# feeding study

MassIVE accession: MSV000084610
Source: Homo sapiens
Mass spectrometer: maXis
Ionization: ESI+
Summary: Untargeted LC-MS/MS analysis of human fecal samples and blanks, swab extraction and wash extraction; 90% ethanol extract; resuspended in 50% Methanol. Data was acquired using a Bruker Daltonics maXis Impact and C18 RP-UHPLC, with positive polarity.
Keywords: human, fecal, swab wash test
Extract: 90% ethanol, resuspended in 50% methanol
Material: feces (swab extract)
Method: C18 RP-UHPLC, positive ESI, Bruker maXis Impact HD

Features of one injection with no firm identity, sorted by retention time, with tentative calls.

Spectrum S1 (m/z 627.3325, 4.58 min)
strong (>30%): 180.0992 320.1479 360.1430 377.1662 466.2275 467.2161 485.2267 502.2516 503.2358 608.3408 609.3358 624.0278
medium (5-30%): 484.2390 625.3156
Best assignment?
Formula: undetermined. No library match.

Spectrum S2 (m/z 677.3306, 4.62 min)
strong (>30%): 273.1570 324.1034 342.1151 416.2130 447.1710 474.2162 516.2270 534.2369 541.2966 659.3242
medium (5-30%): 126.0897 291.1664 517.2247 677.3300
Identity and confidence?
Losses from the precursor: H2O to 659.3242. Formula: undetermined. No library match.

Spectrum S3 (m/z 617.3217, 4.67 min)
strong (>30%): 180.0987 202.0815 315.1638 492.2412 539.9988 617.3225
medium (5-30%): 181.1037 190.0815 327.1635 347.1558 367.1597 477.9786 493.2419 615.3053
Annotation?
Tentative composition C33H44N4NaO6+. The selected precursor is its M+2 isotope peak. Confidence 0.64.

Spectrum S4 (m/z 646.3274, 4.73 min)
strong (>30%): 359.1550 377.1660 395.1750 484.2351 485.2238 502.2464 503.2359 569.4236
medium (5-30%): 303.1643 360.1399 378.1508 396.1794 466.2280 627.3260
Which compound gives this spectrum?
Ranked ion formulas (unconfirmed): C34H48NO11+ (score 0.32, explains 90%); C40H44N3O5+ (score 0.15, explains 90%). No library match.

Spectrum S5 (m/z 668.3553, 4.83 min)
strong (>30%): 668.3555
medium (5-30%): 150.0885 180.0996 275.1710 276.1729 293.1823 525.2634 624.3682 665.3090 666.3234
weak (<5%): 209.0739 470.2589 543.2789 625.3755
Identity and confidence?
Losses from the precursor: CO2 to 624.3682. Formula: undetermined. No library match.

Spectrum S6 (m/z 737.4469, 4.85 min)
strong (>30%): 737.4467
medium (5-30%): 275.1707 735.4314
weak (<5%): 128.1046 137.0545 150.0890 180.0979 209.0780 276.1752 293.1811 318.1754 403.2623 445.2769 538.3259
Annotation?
Formula: undetermined. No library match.

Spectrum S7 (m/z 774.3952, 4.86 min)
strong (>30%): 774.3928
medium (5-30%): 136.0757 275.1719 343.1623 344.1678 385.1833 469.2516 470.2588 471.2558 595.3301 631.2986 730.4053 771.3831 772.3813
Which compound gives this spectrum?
Losses from the precursor: CO2 to 730.4053. Formula: undetermined. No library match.

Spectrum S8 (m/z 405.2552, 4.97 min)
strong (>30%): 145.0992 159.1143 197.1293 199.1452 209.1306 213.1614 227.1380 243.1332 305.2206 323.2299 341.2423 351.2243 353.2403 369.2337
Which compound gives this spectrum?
Losses from the precursor: 2 H2O to 369.2337, 3 H2O to 351.2243, CH2O2 + H2O to 341.2423. Ranked ion formulas (unconfirmed): C18H37N4O4S+ (score 0.17, explains 100%). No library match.

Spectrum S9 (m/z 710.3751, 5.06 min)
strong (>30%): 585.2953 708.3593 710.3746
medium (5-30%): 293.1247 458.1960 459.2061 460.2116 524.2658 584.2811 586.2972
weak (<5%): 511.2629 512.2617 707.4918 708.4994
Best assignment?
Ranked ion formulas (unconfirmed): C36H56NO13+ (score 0.10, explains 89%). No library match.

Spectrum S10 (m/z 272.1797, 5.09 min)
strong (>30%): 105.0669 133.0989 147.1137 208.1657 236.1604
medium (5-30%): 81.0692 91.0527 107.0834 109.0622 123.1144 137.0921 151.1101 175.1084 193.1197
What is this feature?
Losses from the precursor: 2 H2O to 236.1604, CH2O2 + H2O to 208.1657. Formula: undetermined. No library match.

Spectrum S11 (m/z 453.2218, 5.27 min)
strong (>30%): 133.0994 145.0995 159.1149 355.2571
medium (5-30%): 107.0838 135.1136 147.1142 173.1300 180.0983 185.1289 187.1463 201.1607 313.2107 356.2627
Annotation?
Tentative composition C25H34NaO6+. This ion alone may not settle the call. Confidence 0.68.

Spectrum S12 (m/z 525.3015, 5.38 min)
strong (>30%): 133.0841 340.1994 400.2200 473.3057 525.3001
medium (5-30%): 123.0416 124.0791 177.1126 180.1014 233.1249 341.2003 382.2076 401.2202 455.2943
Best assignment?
Formula: undetermined. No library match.

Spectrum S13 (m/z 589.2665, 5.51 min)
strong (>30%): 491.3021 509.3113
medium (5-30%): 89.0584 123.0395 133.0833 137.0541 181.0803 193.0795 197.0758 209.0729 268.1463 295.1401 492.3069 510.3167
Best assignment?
Losses from the precursor: SO3 to 509.3113. By mass alone: 89.0584 C4H9O2+. Commonly read as 89.0584 (polyethylene glycol unit), though other structures fit. Formula: undetermined. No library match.

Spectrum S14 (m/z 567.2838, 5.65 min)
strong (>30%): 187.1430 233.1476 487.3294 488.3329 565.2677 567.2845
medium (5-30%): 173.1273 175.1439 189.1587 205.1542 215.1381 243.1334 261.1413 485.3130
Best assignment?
Losses from the precursor: SO3 to 487.3294. Ranked ion formulas (unconfirmed): C27H43N4O7S+ (score 0.30, explains 93%). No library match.

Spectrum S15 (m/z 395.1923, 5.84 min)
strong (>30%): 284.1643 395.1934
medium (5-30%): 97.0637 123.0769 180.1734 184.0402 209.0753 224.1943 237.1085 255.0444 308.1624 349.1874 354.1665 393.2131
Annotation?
Losses from the precursor: CH2O2 to 349.1874. Ranked ion formulas (unconfirmed): C18H27N4O6+ (score 0.13, explains 86%). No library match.
